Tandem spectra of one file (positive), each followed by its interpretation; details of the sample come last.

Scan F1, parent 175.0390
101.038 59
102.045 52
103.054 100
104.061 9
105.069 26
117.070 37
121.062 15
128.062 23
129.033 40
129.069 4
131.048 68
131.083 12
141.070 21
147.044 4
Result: Precursor loses CO2 to 131.048, CH2O2 to 129.033, C2H2O3 to 101.038. Best ion formula, uncertain: C10H7O3+. Possibly formed in the source. Retention time: 262 s.

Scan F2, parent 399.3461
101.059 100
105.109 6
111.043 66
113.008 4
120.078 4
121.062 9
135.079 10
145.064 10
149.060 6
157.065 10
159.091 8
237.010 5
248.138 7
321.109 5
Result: Ion C24H47O4+, likely [M+H]+ of C24H46O4; structure open. Likely class: Fatty Acyls. Retention time: 248 s.
Candidates for C24H46O4 [M+H]+, with the chance of each: bis(7-methyloctyl) hexanedioate, CC(C)CCCCCCOC(=O)CCCCC(=O)OCCCCCCC(C)C (0.15); 6-octadecoxy-6-oxohexanoic acid, CCCCCCCCCCCCCCCCCCOC(=O)CCCCC(=O)O (0.07); dinonyl hexanedioate, CCCCCCCCCOC(=O)CCCCC(=O)OCCCCCCCCC (0.05); 6-(16-methylheptadecoxy)-6-oxohexanoic acid, CC(C)CCCCCCCCCCCCCCCOC(=O)CCCCC(=O)O (0.04); 6-O-decyl 1-O-octyl hexanedioate, CCCCCCCCCCOC(=O)CCCCC(=O)OCCCCCCCC (0.03); not listed (0.66)

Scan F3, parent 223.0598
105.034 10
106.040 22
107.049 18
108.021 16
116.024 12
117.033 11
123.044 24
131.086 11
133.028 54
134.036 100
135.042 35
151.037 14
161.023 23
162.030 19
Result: Main product ions: 161.023 C9H5O3+, 135.042 C8H7O2+, 133.028 C8H5O2+, 123.044 C7H7O2+. [M+H]+ of C11H10O5; probably Isofraxidin, COc1cc2ccc(=O)oc2c(OC)c1O or a near isomer. Retention time: 266 s.

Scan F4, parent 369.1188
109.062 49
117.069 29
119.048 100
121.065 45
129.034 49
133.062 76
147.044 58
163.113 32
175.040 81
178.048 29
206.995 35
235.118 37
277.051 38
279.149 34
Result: Fragments with one fitting formula: 117.069 C9H9+. Formula: undetermined. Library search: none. Retention time: 269 s.

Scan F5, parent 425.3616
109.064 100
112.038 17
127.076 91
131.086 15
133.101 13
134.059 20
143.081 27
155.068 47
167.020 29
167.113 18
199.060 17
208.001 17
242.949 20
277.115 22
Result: Tentatively DINCH, CC(C)CCCCCCOC(=O)C1CCCCC1C(=O)OCCCCCCC(C)C (C26H48O4, [M+H]+). Some main peaks are unassigned, so the spectrum may be mixed. Retention time: 248 s.

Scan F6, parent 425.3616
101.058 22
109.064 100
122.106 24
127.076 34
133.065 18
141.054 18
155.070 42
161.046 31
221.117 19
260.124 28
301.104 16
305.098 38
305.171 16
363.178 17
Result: Tentatively DINCH, CC(C)CCCCCCOC(=O)C1CCCCC1C(=O)OCCCCCCC(C)C (C26H48O4, [M+H]+). Retention time: 247 s.

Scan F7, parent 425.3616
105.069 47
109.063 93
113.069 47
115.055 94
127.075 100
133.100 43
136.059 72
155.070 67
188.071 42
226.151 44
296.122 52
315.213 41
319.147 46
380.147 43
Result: Tentatively DINCH, CC(C)CCCCCCOC(=O)C1CCCCC1C(=O)OCCCCCCC(C)C (C26H48O4, [M+H]+). Some main peaks are unassigned, so the spectrum may be mixed. Retention time: 256 s.

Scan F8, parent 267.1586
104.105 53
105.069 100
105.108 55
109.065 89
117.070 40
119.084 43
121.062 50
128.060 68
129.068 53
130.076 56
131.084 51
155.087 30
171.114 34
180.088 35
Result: Ion formula C15H23O4+; adduct and structure open. Some main peaks are unassigned, so the spectrum may be mixed. Retention time: 269 s.

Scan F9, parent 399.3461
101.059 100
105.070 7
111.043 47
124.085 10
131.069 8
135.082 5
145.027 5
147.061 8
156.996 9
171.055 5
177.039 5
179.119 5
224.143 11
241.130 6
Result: Ion C24H47O4+, likely [M+H]+ of C24H46O4; structure open. Likely class: Fatty Acyls. Retention time: 257 s.
Candidates for C24H46O4 [M+H]+, with the chance of each: bis(7-methyloctyl) hexanedioate, CC(C)CCCCCCOC(=O)CCCCC(=O)OCCCCCCC(C)C (0.13); 6-octadecoxy-6-oxohexanoic acid, CCCCCCCCCCCCCCCCCCOC(=O)CCCCC(=O)O (0.09); dinonyl hexanedioate, CCCCCCCCCOC(=O)CCCCC(=O)OCCCCCCCCC (0.04); 6-(16-methylheptadecoxy)-6-oxohexanoic acid, CC(C)CCCCCCCCCCCCCCCOC(=O)CCCCC(=O)O (0.03); not listed (0.71)

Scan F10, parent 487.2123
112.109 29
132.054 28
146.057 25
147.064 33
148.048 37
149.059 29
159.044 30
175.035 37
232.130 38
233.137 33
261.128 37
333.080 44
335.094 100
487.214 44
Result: Formula: undetermined. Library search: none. Retention time: 249 s.

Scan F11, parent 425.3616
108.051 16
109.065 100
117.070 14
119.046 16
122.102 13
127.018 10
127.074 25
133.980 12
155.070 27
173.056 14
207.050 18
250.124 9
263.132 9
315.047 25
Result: Tentatively DINCH, CC(C)CCCCCCOC(=O)C1CCCCC1C(=O)OCCCCCCC(C)C (C26H48O4, [M+H]+). Retention time: 246 s.
Candidates for C26H48O4 [M+H]+, with the chance of each: DINCH, CC(C)CCCCCCOC(=O)C1CCCCC1C(=O)OCCCCCCC(C)C (0.56); not listed (0.44)

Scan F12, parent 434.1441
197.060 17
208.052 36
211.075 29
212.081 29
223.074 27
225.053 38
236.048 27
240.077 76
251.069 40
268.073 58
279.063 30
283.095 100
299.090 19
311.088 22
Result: Formula: undetermined. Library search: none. Retention time: 253 s.

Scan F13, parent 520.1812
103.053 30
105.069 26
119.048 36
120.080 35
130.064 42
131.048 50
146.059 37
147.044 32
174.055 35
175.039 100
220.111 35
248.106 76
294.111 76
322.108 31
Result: Fragments with one fitting formula: 130.064 C9H8N+, 120.080 C8H10N+, 105.069 C8H9+. Commonly read as 130.064 (indole methylene), 120.080 (phenylalanine immonium), though other structures fit. Formula: undetermined. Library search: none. Retention time: 257 s.

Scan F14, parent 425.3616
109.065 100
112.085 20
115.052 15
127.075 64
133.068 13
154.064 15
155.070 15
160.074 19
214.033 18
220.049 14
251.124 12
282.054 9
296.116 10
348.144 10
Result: Tentatively DINCH, CC(C)CCCCCCOC(=O)C1CCCCC1C(=O)OCCCCCCC(C)C (C26H48O4, [M+H]+). Retention time: 253 s.
Candidates for C26H48O4 [M+H]+, with the chance of each: DINCH, CC(C)CCCCCCOC(=O)C1CCCCC1C(=O)OCCCCCCC(C)C (0.56); dinonyl cyclohexane-1,2-dicarboxylate, CCCCCCCCCOC(=O)C1CCCCC1C(=O)OCCCCCCCCC (0.04); not listed (0.40)

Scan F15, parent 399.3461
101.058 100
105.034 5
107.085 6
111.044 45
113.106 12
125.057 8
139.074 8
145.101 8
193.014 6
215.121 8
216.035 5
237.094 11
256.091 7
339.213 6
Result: Ion C24H47O4+, likely [M+H]+ of C24H46O4; structure open. Likely class: Fatty Acyls. Retention time: 253 s.
Candidates for C24H46O4 [M+H]+, with the chance of each: bis(7-methyloctyl) hexanedioate, CC(C)CCCCCCOC(=O)CCCCC(=O)OCCCCCCC(C)C (0.18); dinonyl hexanedioate, CCCCCCCCCOC(=O)CCCCC(=O)OCCCCCCCCC (0.06); 6-octadecoxy-6-oxohexanoic acid, CCCCCCCCCCCCCCCCCCOC(=O)CCCCC(=O)O (0.06); 6-(16-methylheptadecoxy)-6-oxohexanoic acid, CC(C)CCCCCCCCCCCCCCCOC(=O)CCCCC(=O)O (0.04); 6-O-decyl 1-O-octyl hexanedioate, CCCCCCCCCCOC(=O)CCCCC(=O)OCCCCCCCC (0.03); not listed (0.63)

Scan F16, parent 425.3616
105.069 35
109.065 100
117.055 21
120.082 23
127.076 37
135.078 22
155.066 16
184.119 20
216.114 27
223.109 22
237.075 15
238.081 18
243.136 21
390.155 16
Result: Fragments with one fitting formula: 109.065 C7H9O+, 105.069 C8H9+. Formula: undetermined. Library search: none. Retention time: 255 s.

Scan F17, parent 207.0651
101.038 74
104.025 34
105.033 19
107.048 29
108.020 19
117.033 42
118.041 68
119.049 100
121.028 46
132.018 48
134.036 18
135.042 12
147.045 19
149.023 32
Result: Precursor loses C2H4O2 to 147.045. Main product ions: 119.049 C8H7O+, 101.038 C8H5+. Ion C11H11O4+, likely [M+H]+ of C11H10O4; structure open. Retention time: 266 s.

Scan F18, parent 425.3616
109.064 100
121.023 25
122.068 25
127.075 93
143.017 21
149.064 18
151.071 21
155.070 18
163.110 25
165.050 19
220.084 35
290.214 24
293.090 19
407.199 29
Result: Tentatively DINCH, CC(C)CCCCCCOC(=O)C1CCCCC1C(=O)OCCCCCCC(C)C (C26H48O4, [M+H]+). Some main peaks are unassigned, so the spectrum may be mixed. Retention time: 258 s.

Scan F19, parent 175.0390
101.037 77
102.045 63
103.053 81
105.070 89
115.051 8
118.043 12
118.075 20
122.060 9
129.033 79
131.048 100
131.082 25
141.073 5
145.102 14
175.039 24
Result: Precursor loses CO2 to 131.048, CH2O2 to 129.033, C2H2O3 to 101.037. Best ion formula, uncertain: C10H7O3+. Possibly formed in the source. Retention time: 263 s.

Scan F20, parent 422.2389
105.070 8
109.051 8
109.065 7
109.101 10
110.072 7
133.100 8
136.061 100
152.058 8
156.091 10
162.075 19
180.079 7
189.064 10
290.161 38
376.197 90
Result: Precursor loses C2H6O to 376.197. Best ion formula, uncertain: C20H32N5O5+. Retention time: 254 s.
Candidates for C20H31N5O5 [M+H]+, with the chance of each: CCCCCCCCCC(=O)OCC1OC(n2cnc3c(N)ncnc32)C(O)C1O (0.34); not listed (0.66)

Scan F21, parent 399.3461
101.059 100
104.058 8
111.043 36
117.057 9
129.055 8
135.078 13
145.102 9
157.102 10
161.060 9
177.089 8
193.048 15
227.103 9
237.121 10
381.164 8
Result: Ion C24H47O4+, likely [M+H]+ of C24H46O4; structure open. Likely class: Fatty Acyls. Retention time: 254 s.
Candidates for C24H46O4 [M+H]+, with the chance of each: bis(7-methyloctyl) hexanedioate, CC(C)CCCCCCOC(=O)CCCCC(=O)OCCCCCCC(C)C (0.13); 6-octadecoxy-6-oxohexanoic acid, CCCCCCCCCCCCCCCCCCOC(=O)CCCCC(=O)O (0.09); dinonyl hexanedioate, CCCCCCCCCOC(=O)CCCCC(=O)OCCCCCCCCC (0.05); bis(2,2-dimethylheptyl) hexanedioate, CCCCCC(C)(C)COC(=O)CCCCC(=O)OCC(C)(C)CCCCC (0.05); 6-(16-methylheptadecoxy)-6-oxohexanoic acid, CC(C)CCCCCCCCCCCCCCCOC(=O)CCCCC(=O)O (0.04); not listed (0.64)

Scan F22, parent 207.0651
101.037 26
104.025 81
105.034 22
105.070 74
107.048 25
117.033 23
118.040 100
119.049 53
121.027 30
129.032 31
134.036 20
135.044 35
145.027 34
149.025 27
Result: Ion C11H11O4+, likely [M+H]+ of C11H10O4; structure open. Retention time: 268 s.

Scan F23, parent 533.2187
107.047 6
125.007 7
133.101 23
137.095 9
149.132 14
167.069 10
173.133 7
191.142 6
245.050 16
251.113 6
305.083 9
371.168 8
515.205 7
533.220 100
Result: Fragments with one fitting formula: 149.132 C11H17+. Formula candidates: C27H32F3N4O2S+ (100% of fragment height). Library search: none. Retention time: 257 s.

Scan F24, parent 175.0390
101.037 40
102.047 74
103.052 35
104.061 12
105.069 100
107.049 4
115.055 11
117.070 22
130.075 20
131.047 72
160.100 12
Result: Best ion formula, uncertain: C10H7O3+. The call may need more than this one scan. Some main peaks are unassigned, so the spectrum may be mixed. Retention time: 271 s.

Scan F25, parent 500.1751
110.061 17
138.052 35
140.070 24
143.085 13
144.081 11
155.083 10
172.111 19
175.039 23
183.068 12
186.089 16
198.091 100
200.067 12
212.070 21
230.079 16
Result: Fragments: 198.091 C13H12NO+, 140.070 C7H10NO2+. Best ion formula, uncertain: C22H30NO12+. Retention time: 247 s.

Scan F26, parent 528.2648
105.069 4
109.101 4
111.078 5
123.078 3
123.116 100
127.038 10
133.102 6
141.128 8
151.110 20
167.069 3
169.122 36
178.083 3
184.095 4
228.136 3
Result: Fragments with one fitting formula: 169.122 C10H17O2+, 127.038 C6H7O3+, 123.116 C9H15+. Formula: undetermined. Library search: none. Retention time: 257 s.

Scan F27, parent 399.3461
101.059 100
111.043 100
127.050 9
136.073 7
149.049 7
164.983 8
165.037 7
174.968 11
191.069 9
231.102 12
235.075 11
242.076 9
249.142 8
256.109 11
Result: Fragment formulas: 111.043 C6H7O2+, 101.059 C5H9O2+. Ion C24H47O4+, likely [M+H]+ of C24H46O4; structure open. Likely class: Fatty Acyls. Retention time: 246 s.
Candidates for C24H46O4 [M+H]+, with the chance of each: bis(7-methyloctyl) hexanedioate, CC(C)CCCCCCOC(=O)CCCCC(=O)OCCCCCCC(C)C (0.15); 6-octadecoxy-6-oxohexanoic acid, CCCCCCCCCCCCCCCCCCOC(=O)CCCCC(=O)O (0.07); dinonyl hexanedioate, CCCCCCCCCOC(=O)CCCCC(=O)OCCCCCCCCC (0.05); 6-O-decyl 1-O-octyl hexanedioate, CCCCCCCCCCOC(=O)CCCCC(=O)OCCCCCCCC (0.03); not listed (0.70)

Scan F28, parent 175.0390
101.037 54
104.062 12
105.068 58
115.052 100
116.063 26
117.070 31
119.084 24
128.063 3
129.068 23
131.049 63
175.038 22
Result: Precursor loses CO2 to 131.049. Best ion formula, uncertain: C10H7O3+. Some main peaks are unassigned, so the spectrum may be mixed. Retention time: 272 s.

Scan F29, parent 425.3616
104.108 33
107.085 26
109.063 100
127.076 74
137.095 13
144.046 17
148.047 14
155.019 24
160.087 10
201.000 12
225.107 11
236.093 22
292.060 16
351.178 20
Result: Best ion formula, uncertain: C26H49O4+. Some main peaks are unassigned, so the spectrum may be mixed. Retention time: 250 s.

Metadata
Species: Oldenlandia diffusa
Instrument: 6545 Q-TOF LC/MS
Preparation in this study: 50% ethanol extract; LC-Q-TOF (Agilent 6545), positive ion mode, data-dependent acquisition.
Study design: Herbal medicine extract of Oldenlandia diffusa (BHSSC) was prepared with 50% ethanol and profiled by LC-Q-TOF in positive ion mode. Five replicate data-dependent acquisition runs are provided with no comparison groups.
Material: herbal medicine (traditional Chinese medicine) extract
Extract: 50% ethanol
Study: TCM BHSSC 50% EtOH extract Positive ion data
